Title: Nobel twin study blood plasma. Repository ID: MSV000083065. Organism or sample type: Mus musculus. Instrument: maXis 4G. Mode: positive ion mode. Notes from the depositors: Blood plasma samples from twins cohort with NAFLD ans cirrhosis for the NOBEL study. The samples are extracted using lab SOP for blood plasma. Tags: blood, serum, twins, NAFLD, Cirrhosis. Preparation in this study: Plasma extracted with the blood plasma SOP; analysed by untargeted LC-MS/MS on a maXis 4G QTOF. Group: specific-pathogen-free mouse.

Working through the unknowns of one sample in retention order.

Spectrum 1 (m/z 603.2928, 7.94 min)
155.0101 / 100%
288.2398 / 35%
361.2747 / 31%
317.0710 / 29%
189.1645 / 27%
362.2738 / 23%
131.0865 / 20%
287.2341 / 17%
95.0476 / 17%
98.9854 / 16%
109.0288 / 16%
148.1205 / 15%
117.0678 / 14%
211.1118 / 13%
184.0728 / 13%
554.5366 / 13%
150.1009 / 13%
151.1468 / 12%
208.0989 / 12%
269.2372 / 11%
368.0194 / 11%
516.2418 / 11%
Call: Best ion formula, uncertain: C29H48O11P+. This scan alone may not settle the call. Estimated probability 0.72.
Assigned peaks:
361.2747 C23H37O3+
211.1118 C15H15O+
189.1645 C14H21+
184.0728 C9H12O4+•
155.0101 C3H8O5P+
131.0865 C10H11+
109.0288 C6H5O2+
98.9854 H4O4P+

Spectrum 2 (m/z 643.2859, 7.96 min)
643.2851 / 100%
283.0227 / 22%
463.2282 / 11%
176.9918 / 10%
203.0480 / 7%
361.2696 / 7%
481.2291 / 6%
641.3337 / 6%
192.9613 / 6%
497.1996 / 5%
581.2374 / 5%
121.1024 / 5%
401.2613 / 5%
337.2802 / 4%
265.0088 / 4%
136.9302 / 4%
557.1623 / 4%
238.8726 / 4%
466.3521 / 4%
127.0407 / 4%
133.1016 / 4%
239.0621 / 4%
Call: The ion is C29H49NaO12P+. This ion alone may not settle the call.

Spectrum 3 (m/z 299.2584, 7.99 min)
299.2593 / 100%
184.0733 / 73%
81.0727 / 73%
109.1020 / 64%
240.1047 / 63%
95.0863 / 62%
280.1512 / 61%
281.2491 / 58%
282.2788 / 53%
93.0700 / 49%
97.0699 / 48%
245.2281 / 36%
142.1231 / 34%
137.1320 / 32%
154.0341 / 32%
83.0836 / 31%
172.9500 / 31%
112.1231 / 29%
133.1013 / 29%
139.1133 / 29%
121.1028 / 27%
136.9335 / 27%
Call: Neutral losses: H2O to 281.2491, 3 H2O to 245.2281. Fragments with one fitting formula: 109.1020 C8H13+, 95.0863 C7H11+, 93.0700 C7H9+. No confident formula. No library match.

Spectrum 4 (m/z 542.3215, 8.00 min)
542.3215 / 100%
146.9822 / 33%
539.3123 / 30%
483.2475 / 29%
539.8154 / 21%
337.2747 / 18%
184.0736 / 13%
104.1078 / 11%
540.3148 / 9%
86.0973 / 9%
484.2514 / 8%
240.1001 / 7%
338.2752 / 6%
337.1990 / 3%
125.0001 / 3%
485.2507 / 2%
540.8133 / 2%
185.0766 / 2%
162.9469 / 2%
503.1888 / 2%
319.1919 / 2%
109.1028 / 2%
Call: Likely formula C26H50NO7P ([M+Na]+, ion C26H50NNaO7P+).

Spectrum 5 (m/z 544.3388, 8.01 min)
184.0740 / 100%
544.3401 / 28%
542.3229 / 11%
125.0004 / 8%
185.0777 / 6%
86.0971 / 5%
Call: Tentatively the lipid LPC 20:4 (C28H50NO7P, [M+H]+). Estimated probability 0.52.
Assigned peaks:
544.3401 precursor
184.0740 C5H15NO4P+
125.0004 C2H6O4P+
86.0971 C5H12N+

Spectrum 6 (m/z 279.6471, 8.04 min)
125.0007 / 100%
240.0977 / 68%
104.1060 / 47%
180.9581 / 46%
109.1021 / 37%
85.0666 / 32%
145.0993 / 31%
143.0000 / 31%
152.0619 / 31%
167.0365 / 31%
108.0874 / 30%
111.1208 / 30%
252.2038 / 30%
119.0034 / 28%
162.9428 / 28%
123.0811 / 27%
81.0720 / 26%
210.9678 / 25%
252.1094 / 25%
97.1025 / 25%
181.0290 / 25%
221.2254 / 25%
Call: No confident formula. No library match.

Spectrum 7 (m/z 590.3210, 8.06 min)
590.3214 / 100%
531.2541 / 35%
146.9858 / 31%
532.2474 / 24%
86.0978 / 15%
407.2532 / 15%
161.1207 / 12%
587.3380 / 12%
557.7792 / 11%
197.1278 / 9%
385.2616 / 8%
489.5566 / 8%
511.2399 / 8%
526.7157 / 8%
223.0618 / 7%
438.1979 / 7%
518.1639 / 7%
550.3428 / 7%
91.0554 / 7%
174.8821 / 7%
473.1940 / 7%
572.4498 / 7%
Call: Best ion formula, uncertain: C30H50NNaO7P+.

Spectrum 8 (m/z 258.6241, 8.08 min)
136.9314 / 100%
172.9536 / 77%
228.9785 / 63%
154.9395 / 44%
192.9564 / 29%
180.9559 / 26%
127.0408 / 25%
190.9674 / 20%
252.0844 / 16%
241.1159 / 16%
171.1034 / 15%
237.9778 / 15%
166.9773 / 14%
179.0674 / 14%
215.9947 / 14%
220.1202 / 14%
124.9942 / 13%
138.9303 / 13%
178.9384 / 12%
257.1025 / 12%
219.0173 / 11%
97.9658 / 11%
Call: Reads as inorganic or metal-containing ion. Estimated probability 0.65.

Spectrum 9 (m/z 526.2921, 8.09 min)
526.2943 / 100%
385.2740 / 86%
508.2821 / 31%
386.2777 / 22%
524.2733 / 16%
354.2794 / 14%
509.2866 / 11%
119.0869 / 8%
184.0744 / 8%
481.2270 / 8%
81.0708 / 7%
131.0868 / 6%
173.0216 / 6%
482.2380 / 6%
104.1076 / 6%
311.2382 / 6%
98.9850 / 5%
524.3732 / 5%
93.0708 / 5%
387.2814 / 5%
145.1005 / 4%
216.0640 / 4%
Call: The ion is C27H45NO7P+.

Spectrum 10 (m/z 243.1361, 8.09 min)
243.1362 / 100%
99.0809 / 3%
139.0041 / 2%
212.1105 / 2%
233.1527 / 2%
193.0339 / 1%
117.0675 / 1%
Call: Best ion formula, uncertain: C9H24O5P+. Possibly formed in the source.

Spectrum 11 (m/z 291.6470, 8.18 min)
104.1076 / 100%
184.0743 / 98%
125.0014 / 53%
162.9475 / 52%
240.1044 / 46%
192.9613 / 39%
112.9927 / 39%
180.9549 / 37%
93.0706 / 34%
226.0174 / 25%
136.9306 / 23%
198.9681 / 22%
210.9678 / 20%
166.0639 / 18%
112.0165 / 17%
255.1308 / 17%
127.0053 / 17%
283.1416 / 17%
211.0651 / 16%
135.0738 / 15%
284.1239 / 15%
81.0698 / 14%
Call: Fragments with one fitting formula: 81.0698 C6H9+. No confident formula. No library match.

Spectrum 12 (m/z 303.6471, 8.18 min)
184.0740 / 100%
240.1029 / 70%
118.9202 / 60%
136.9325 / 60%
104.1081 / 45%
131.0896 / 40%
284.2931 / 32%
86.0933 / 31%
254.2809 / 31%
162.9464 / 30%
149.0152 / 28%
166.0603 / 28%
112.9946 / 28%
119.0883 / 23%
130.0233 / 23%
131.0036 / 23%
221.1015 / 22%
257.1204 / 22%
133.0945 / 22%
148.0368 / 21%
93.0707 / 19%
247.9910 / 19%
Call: Fragments with one fitting formula: 93.0707 C7H9+. No confident formula. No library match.

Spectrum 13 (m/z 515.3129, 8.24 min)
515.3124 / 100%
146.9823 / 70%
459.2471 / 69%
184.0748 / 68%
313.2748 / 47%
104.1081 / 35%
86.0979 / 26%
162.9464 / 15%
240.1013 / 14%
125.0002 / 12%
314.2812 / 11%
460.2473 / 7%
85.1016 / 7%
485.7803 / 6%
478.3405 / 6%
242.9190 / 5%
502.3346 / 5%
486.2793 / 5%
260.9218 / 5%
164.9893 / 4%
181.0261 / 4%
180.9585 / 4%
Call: Fragments with one fitting formula: 104.1081 C5H14NO+, 85.1016 C6H13+. Possible markers: 104.1081 (choline). No confident formula. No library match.

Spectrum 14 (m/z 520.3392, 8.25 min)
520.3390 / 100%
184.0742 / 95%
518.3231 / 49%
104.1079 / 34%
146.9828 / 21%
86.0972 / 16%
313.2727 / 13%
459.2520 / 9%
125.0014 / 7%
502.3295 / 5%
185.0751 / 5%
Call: Tentatively the lipid LPC 18:2 (C26H50NO7P, [M+H]+). Estimated probability 0.54.
Assigned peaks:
520.3390 precursor
502.3295 C26H49NO6P+ (loss of H2O)
184.0742 C5H15NO4P+
104.1079 C5H14NO+
86.0972 C5H12N+

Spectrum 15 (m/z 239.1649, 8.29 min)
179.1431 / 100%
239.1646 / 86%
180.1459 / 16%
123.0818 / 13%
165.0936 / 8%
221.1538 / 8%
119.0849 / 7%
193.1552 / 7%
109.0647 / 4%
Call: Likely formula C14H22O3 ([M+H]+, ion C14H23O3+). This scan alone may not settle the call. Estimated probability 0.91.
Assigned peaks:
239.1646 precursor
221.1538 C14H21O2+ (loss of H2O)
179.1431 C12H19O+ (loss of C2H4O2)
123.0818 C8H11O+ (loss of C6H12O2)
109.0647 C7H9O+ (loss of C7H14O2)
Chance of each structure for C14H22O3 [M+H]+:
3,4-Dimethyl-5-pentyl-2-furanpropanoic acid, CCCCCc1oc(CCC(=O)O)c(C)c1C, p=22%
none of these, p=78%
